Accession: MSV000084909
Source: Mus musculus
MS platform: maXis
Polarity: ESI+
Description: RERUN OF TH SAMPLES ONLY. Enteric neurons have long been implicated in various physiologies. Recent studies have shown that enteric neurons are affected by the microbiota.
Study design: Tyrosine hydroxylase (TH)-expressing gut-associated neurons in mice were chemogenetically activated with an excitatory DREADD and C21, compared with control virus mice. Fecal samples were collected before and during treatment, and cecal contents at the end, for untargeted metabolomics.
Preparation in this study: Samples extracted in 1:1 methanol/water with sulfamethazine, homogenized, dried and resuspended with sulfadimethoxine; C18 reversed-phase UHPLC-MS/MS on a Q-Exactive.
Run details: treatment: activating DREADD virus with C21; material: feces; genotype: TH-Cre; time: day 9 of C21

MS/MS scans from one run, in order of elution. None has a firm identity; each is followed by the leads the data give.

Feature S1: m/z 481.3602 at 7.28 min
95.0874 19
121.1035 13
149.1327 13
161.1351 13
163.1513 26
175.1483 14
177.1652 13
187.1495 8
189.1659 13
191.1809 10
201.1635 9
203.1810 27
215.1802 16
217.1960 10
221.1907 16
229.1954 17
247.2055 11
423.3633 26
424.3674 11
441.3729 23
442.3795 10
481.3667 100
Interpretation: Likely formula C30H50O3 ([M+Na]+, ion C30H50NaO3+). (p = 0.86).
Peaks:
  m/z 481.3667 C30H50NaO3+ (precursor)
  m/z 247.2055 C15H28NaO+
  m/z 203.1810 C15H23+
  m/z 191.1809 C14H23+
  m/z 189.1659 C14H21+
  m/z 187.1495 C14H19+
  m/z 177.1652 C13H21+
  m/z 161.1351 C12H17+
  m/z 121.1035 C9H13+
  m/z 95.0874 C7H11+

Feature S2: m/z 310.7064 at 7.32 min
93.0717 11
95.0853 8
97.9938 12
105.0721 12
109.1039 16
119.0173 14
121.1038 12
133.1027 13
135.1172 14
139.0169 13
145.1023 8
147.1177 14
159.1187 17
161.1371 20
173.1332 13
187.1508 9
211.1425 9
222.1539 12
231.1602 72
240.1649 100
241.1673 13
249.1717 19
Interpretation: Low-mass fragments fit 93.0717 C7H9+. Formula: undetermined. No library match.

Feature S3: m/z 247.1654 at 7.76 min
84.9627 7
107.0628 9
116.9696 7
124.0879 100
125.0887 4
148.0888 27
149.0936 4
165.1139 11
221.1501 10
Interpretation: Ion formula probably C12H19N6+. A better scan would help confirm this. (p = 0.79).
Peaks:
  m/z 148.0888 C8H10N3+ (C4H9N3 lost)
  m/z 124.0879 C6H10N3+ (C6H9N3 lost)

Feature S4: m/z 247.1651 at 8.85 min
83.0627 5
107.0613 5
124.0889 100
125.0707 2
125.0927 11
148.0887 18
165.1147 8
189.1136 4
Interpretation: Ion formula probably C12H19N6+. (p = 0.74).
Peaks:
  m/z 165.1147 C8H13N4+ (C4H6N2 lost)
  m/z 148.0887 C8H10N3+ (C4H9N3 lost)
  m/z 124.0889 C6H10N3+ (C6H9N3 lost)
  m/z 107.0613 C6H7N2+ (C6H12N4 lost)

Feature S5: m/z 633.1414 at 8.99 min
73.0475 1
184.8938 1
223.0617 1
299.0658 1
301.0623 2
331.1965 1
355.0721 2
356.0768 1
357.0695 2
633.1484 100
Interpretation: Likely siloxane background ion. (p = 0.95)

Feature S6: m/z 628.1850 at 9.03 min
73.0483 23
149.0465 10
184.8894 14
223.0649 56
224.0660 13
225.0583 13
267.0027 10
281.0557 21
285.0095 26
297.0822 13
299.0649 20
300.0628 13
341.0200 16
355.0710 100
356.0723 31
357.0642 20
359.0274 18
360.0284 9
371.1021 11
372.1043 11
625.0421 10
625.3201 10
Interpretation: Likely siloxane background ion. (p = 0.95)

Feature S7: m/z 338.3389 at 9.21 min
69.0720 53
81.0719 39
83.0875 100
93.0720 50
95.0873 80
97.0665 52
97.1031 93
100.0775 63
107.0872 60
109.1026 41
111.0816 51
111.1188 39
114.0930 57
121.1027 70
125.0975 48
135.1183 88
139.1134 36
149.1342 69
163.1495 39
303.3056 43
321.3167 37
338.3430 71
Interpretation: The ion is C22H44NO+. Likely class: Fatty Acyls. (p = 1.00).
Peaks:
  m/z 338.3430 C22H44NO+ (precursor)
  m/z 321.3167 C22H41O+ (NH3 lost)
  m/z 303.3056 C22H39+ (H2O + NH3 lost)
  m/z 163.1495 C12H19+ (C10H25NO lost)
  m/z 149.1342 C11H17+ (C11H27NO lost)
  m/z 139.1134 C9H15O+ (C13H29N lost)
  m/z 135.1183 C10H15+
  m/z 125.0975 C8H13O+
  m/z 121.1027 C9H13+
  m/z 114.0930 C6H12NO+
  m/z 111.1188 C8H15+
  m/z 111.0816 C7H11O+
  m/z 109.1026 C8H13+
  m/z 107.0872 C8H11+
  m/z 100.0775 C5H10NO+
  m/z 97.1031 C7H13+
  m/z 97.0665 C6H9O+
  m/z 95.0873 C7H11+

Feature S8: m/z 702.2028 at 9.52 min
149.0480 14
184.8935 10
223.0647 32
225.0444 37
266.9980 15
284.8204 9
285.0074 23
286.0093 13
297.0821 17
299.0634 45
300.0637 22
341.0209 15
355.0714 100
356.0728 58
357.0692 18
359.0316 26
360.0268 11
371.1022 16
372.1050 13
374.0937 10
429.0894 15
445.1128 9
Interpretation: Likely siloxane background ion. (p = 0.95)

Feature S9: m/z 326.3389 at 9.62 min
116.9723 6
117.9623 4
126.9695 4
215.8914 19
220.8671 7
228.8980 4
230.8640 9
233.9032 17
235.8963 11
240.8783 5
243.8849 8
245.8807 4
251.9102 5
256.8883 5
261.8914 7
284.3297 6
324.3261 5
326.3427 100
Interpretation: The ion is C21H44NO+. A better scan would help confirm this.

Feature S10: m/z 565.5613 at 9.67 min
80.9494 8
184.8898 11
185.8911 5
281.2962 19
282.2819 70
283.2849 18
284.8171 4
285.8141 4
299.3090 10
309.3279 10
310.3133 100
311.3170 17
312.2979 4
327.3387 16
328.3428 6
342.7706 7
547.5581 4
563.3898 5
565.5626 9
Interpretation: Likely N-[2-(hexadecanoylamino)ethyl]octadecanamide, CCCCCCCCCCCCCCCCCC(=O)NCCNC(=O)CCCCCCCCCCCCCCC or a close isomer (C36H72N2O2, [M+H]+). (p = 0.72).
Peaks:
  m/z 547.5581 C36H71N2O+ (H2O lost)
  m/z 327.3387 C20H43N2O+
  m/z 310.3133 C20H40NO+
  m/z 309.3279 C20H41N2+
  m/z 299.3090 C18H39N2O+
  m/z 282.2819 C18H36NO+
  m/z 281.2962 C18H37N2+
Structure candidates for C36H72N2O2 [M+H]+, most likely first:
  N-[2-(hexadecanoylamino)ethyl]octadecanamide, CCCCCCCCCCCCCCCCCC(=O)NCCNC(=O)CCCCCCCCCCCCCCC (72%)
  other (28%)

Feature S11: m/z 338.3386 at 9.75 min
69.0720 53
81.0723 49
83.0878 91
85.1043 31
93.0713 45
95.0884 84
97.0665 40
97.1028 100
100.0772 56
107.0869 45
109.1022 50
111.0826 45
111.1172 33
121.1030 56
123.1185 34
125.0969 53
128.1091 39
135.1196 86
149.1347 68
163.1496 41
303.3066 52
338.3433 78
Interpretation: Likely formula C22H43NO ([M+H]+, ion C22H44NO+). Likely class: Fatty Acyls. (p = 0.95).
Peaks:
  m/z 338.3433 C22H44NO+ (precursor)
  m/z 303.3066 C22H39+ (H2O + NH3 lost)
  m/z 163.1496 C12H19+ (C10H25NO lost)
  m/z 149.1347 C11H17+ (C11H27NO lost)
  m/z 128.1091 C7H14NO+
  m/z 125.0969 C8H13O+
  m/z 123.1185 C9H15+
  m/z 121.1030 C9H13+
  m/z 111.1172 C8H15+
  m/z 111.0826 C7H11O+
  m/z 109.1022 C8H13+
  m/z 107.0869 C8H11+
  m/z 100.0772 C5H10NO+
  m/z 97.1028 C7H13+
  m/z 97.0665 C6H9O+
  m/z 93.0713 C7H9+

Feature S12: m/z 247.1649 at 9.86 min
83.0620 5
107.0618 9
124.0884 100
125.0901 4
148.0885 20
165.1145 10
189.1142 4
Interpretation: Ion formula probably C12H19N6+. (p = 0.74).
Peaks:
  m/z 165.1145 C8H13N4+ (C4H6N2 lost)
  m/z 148.0885 C8H10N3+ (C4H9N3 lost)
  m/z 124.0884 C6H10N3+ (C6H9N3 lost)
  m/z 107.0618 C6H7N2+ (C6H12N4 lost)
  m/z 83.0620 C4H7N2+ (C8H12N4 lost)

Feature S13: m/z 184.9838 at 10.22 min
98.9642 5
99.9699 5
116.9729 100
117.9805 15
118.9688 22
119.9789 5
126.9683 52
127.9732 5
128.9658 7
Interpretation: Likely inorganic or metal-containing ion. (p = 0.80)

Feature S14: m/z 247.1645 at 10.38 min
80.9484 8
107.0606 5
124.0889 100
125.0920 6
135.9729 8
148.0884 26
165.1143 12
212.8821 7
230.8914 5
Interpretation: Ion formula probably C12H19N6+. (p = 0.74).
Peaks:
  m/z 165.1143 C8H13N4+ (C4H6N2 lost)
  m/z 148.0884 C8H10N3+ (C4H9N3 lost)
  m/z 124.0889 C6H10N3+ (C6H9N3 lost)
  m/z 107.0606 C6H7N2+ (C6H12N4 lost)

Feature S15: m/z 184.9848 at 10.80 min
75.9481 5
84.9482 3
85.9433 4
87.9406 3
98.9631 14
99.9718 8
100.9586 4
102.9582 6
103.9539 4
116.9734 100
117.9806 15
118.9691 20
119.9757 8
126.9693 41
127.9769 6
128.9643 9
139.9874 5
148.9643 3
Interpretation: Likely inorganic or metal-containing ion. (p = 0.80)

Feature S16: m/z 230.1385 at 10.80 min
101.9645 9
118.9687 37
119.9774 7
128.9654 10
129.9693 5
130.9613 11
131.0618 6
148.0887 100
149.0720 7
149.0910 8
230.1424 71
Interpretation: Ion formula probably C12H16N5+. (p = 0.59).
Peaks:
  m/z 230.1424 C12H16N5+ (precursor)
  m/z 148.0887 C8H10N3+ (C4H6N2 lost)
  m/z 131.0618 C8H7N2+ (C4H9N3 lost)

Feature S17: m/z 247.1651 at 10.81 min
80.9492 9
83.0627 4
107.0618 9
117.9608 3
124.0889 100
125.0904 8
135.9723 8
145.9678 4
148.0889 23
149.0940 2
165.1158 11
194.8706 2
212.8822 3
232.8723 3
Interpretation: Ion formula probably C12H19N6+. (p = 0.74).
Peaks:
  m/z 165.1158 C8H13N4+ (C4H6N2 lost)
  m/z 148.0889 C8H10N3+ (C4H9N3 lost)
  m/z 124.0889 C6H10N3+ (C6H9N3 lost)
  m/z 107.0618 C6H7N2+ (C6H12N4 lost)

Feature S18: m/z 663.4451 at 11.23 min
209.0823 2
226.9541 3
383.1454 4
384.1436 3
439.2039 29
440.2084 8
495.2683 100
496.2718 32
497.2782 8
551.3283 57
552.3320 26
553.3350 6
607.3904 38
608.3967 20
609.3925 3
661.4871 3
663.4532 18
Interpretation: Ion formula probably C42H64O4P+. A better scan would help confirm this.

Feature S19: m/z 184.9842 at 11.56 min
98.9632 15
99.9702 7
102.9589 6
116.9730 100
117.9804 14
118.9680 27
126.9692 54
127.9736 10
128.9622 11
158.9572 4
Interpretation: Likely inorganic or metal-containing ion. (p = 0.80)

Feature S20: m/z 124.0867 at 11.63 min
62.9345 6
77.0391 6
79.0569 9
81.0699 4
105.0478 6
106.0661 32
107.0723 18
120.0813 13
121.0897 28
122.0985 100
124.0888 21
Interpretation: Ion formula probably C6H10N3+. The call may need more than this one scan. Much of the strong signal is not assigned to this ion.

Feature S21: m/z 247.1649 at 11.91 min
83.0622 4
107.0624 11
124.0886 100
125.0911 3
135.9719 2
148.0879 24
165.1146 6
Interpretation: Ion formula probably C12H19N6+. (p = 0.74).
Peaks:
  m/z 165.1146 C8H13N4+ (C4H6N2 lost)
  m/z 148.0879 C8H10N3+ (C4H9N3 lost)
  m/z 124.0886 C6H10N3+ (C6H9N3 lost)
  m/z 107.0624 C6H7N2+ (C6H12N4 lost)
  m/z 83.0622 C4H7N2+ (C8H12N4 lost)

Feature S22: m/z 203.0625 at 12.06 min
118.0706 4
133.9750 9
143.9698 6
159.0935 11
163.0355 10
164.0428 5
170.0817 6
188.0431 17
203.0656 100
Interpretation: The ion is C11H11N2S+. A better scan would help confirm this.
